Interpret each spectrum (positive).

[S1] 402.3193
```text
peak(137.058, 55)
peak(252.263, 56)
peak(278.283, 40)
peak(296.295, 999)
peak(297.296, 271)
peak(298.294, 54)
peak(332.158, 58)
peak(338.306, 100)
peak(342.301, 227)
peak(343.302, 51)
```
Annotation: Tentative composition C22H44NO5+. Estimated probability 0.60. Retention 5.5 min.
Fragment ions: 137.058 C8H9O2+ | 278.283 C19H36N+ | 296.295 C19H38NO+ | 338.306 C21H40NO2+ (CH2O2 + H2O lost) | 342.301 C20H40NO3+ (C2H4O2 lost)

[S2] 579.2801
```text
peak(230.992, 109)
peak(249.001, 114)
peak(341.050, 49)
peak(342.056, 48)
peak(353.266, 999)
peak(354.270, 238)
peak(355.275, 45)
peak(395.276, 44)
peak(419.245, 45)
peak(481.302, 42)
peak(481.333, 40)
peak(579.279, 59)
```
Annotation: Probably SQMG 16:0, C25H48O11S, as [M+Na]+. Estimated probability 0.71. Retention 6.4 min.
Fragment ions: 481.302 C23H45O10+ (C2H3NaOS lost) | 579.279 C25H48NaO11S+ precursor

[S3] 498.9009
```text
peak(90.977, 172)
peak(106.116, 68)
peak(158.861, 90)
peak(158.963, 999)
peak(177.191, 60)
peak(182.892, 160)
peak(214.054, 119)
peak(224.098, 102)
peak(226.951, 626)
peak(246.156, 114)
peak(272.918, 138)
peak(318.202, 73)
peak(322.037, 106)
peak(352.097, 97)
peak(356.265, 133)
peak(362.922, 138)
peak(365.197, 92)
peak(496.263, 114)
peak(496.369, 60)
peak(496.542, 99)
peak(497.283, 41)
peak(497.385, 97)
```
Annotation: Likely inorganic or metal-containing ion. This scan alone may not settle the call. Estimated probability 0.78. Retention 9.1 min.

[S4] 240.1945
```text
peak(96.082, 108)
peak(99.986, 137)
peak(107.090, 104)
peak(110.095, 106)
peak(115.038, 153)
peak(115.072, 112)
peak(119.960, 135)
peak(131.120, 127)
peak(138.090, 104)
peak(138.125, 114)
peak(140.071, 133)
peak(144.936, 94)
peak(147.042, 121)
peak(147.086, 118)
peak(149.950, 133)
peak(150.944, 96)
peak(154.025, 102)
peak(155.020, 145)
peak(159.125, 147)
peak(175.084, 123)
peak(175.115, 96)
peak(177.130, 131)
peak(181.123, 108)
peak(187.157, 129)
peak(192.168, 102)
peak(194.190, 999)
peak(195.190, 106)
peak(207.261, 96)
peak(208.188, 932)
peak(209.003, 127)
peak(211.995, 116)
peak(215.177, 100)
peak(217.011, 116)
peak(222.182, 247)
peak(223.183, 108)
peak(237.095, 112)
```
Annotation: Tentative composition C14H26NO2+. Much of the strong signal is not assigned to this ion. Retention 4.1 min.

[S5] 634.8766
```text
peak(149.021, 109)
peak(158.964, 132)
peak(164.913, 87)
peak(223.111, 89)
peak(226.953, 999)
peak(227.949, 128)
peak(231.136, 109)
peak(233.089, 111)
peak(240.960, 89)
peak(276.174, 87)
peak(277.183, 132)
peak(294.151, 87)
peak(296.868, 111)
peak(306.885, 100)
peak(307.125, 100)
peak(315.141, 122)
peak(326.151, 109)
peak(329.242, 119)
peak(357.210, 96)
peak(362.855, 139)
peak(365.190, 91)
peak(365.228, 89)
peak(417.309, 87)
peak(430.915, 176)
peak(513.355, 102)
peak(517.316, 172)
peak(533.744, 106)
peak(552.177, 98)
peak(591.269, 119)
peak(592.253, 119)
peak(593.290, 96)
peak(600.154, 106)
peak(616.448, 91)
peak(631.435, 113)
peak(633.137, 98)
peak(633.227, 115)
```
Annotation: Likely inorganic or metal-containing ion. This scan alone may not settle the call. Estimated probability 0.75. Retention 8.9 min.

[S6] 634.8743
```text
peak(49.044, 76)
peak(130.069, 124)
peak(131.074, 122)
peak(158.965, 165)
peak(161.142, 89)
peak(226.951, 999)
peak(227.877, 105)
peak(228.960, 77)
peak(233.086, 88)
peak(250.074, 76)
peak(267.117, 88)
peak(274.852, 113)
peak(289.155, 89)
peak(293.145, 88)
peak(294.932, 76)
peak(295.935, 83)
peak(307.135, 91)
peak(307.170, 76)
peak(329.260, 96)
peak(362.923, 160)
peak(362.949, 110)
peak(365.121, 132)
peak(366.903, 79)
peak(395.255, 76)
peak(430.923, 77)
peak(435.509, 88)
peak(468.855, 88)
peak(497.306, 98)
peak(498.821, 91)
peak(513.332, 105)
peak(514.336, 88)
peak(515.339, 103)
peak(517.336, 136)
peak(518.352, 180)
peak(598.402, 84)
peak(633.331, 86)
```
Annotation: Likely inorganic or metal-containing ion. This scan alone may not settle the call. Estimated probability 0.75. Retention 8.9 min.

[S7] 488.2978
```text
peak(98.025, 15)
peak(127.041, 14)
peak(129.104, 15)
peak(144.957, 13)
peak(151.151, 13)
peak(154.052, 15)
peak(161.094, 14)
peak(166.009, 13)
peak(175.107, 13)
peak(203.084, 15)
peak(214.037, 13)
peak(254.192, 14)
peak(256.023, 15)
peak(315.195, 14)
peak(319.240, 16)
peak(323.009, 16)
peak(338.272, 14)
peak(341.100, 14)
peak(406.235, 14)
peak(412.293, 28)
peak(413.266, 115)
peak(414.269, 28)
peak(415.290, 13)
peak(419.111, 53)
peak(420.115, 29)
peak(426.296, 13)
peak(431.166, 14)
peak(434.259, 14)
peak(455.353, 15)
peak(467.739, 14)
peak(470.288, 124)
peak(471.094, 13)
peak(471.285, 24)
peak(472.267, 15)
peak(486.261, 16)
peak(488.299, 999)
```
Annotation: [M+Na]+ of C26H43NO6; a weak lead is glycocholic acid, CC(CCC(=O)NCC(=O)O)C1CCC2C3C(O)CC4CC(O)CCC4(C)C3CC(O)C12C or something close to it. Class: Steroids and steroid derivatives. Estimated probability 0.58. Retention 4.7 min.
Fragment ions: 98.025 C4H4NO2+ | 166.009 C5H5NNaO4+ | 175.107 C10H16NaO+ | 254.192 C18H24N+ | 413.266 C24H38NaO4+ (C2H5NO2 lost) | 426.296 C25H41NNaO3+ (CH2O3 lost) | 470.288 C26H41NNaO5+ (H2O lost) | 472.267 C25H39NNaO6+ (CH4 lost) | 488.299 C26H43NNaO6+ precursor

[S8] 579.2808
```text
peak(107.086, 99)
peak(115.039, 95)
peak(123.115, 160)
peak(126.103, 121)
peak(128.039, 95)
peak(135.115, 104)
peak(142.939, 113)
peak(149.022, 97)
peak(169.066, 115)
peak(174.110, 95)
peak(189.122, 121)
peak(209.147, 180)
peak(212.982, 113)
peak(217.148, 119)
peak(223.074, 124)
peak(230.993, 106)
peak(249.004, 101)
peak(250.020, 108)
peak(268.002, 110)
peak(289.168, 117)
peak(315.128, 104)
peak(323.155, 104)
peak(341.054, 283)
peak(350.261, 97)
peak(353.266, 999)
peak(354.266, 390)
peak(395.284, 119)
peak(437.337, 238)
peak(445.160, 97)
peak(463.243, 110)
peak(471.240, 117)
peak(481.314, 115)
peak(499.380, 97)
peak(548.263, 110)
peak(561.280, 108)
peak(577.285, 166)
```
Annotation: Tentatively the lipid SQMG 16:0 (C25H48O11S, [M+Na]+). Estimated probability 0.52. Retention 6.4 min.
Fragment ions: 107.086 C8H11+ | 115.039 C5H7O3+ | 142.939 C2NaO4S+ | 189.122 C11H18NaO+ | 395.284 C20H43O5S+ | 481.314 C25H46NaO7+ (H2O4S lost)

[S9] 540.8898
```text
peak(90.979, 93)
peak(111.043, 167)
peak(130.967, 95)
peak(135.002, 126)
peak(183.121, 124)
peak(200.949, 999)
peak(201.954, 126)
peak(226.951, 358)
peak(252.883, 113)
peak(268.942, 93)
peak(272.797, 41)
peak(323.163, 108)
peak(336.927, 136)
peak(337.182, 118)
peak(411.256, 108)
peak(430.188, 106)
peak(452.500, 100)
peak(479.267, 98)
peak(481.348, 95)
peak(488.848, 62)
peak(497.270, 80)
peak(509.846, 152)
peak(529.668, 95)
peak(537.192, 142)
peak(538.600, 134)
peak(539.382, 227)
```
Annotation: Likely inorganic or metal-containing ion. This scan alone may not settle the call. Estimated probability 0.69. Retention 9.0 min.

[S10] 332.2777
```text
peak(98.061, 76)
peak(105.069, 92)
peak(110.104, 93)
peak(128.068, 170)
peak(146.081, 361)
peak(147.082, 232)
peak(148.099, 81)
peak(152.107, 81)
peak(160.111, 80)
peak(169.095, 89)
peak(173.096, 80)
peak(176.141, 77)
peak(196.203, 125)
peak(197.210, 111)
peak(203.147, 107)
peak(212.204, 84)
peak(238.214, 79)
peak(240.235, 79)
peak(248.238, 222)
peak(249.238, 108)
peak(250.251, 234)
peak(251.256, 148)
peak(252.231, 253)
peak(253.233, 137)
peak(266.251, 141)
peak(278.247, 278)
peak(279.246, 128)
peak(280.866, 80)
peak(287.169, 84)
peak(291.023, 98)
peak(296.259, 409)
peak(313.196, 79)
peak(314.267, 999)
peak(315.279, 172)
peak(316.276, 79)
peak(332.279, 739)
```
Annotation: Tentative composition C18H38NO4+. This scan alone may not settle the call. Estimated probability 0.74. Retention 4.9 min.
Fragment ions: 98.061 C5H8NO+ | 105.069 C8H9+ | 128.068 C6H10NO2+ | 146.081 C6H12NO3+ | 147.082 C10H11O+ | 152.107 C9H14NO+ | 160.111 C11H14N+ | 176.141 C12H18N+ | 238.214 C15H28NO+ (C3H10O3 lost) | 248.238 C17H30N+ (CH8O4 lost) | 250.251 C17H32N+ (CH6O4 lost) | 252.231 C16H30NO+ (C2H8O3 lost) | 278.247 C18H32NO+ (3 H2O lost) | 296.259 C18H34NO2+ (2 H2O lost) | 314.267 C18H36NO3+ (H2O lost) | 332.279 C18H38NO4+ precursor
Candidates for C18H37NO4 [M+H]+, with the chance of each: 0.10 batzellaside A, CCCCCCCCCCC(O)CC1CC(O)C(O)C(CO)N1 | 0.08 1-dodecyl-2-(hydroxymethyl)piperidine-3,4,5-triol, CCCCCCCCCCCCN1CC(O)C(O)C(O)C1CO | 0.03 CCCCCCCCCCCCC(O)C1NC(CO)C(O)C1O | 0.79 none of these

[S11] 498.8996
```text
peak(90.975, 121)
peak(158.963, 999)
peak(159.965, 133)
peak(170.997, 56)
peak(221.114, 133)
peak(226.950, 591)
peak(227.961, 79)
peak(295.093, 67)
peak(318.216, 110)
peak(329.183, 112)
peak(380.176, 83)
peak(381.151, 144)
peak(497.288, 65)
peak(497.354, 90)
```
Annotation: Likely inorganic or metal-containing ion. Estimated probability 0.80. Retention 9.0 min.

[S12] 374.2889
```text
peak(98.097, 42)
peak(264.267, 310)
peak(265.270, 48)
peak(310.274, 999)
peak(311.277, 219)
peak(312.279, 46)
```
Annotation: Tentative composition C20H40NO5+. Estimated probability 0.71. Retention 4.9 min.
Fragment ions: 98.097 C6H12N+ | 264.267 C18H34N+ | 310.274 C19H36NO2+ (CH2O2 + H2O lost)

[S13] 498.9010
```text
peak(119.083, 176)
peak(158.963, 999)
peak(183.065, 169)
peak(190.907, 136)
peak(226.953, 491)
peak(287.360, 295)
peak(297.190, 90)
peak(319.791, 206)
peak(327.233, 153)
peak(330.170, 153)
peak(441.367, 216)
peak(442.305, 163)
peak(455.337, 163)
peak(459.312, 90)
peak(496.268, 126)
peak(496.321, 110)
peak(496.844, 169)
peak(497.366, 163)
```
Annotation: Likely inorganic or metal-containing ion. This scan alone may not settle the call. Estimated probability 0.77. Retention 8.6 min.

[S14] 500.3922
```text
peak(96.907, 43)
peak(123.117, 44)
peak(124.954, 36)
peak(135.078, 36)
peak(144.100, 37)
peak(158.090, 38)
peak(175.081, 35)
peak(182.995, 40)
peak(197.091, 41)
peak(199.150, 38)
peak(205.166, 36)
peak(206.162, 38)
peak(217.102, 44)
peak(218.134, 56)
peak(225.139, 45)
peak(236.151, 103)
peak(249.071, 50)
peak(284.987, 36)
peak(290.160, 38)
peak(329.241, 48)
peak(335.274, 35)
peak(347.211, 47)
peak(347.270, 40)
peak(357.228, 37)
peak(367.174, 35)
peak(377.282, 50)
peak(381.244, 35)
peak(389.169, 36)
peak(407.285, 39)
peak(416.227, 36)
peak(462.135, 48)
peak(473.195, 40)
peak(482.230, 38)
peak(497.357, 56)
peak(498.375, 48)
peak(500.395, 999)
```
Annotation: Tentative composition C28H54NO6+. This scan alone may not settle the call. Retention 6.5 min.

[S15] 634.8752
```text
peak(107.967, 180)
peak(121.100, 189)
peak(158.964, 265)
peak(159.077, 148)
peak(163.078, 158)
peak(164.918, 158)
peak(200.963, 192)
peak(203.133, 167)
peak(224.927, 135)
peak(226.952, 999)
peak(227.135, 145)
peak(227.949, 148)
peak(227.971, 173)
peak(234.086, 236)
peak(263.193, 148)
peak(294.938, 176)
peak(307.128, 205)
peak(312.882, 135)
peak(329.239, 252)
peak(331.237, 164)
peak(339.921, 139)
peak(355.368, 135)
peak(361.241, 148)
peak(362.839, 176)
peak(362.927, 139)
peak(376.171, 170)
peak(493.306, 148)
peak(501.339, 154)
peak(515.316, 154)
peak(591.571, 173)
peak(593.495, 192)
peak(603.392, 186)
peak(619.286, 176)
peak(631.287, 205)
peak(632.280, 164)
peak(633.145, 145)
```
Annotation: Likely inorganic or metal-containing ion. This scan alone may not settle the call. Estimated probability 0.77. Retention 8.9 min.

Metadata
Species named by the depositors: Scleractinia
MS platform: maXis
Preparation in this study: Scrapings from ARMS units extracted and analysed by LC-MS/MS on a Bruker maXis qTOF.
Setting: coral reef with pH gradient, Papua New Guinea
Material: ARMS unit scrapings
Method: maXis qTOF LC-MS
Dataset: Papua New Guinea pH gradient ARMS
